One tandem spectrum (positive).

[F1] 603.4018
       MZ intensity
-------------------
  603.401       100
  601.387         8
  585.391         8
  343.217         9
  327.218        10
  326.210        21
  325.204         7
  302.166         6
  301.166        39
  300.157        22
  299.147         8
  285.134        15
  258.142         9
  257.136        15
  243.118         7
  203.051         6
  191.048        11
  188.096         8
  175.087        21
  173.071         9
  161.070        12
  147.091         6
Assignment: Precursor loses H2O to 585.391. tR 8.0 min.

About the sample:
Source: Sarcophyton trocheliophorum
Mass spectrometer: maXis
Latitude and longitude as deposited: 7.54 N, 134.47 E
Method: C18 reverse phase, ESI positive, maXis
Material: soft coral tissue, dried
Extract: dichloromethane-methanol (1:1)
Data set: Sarcophyton coral samples from Palau
Keywords: coral
Repository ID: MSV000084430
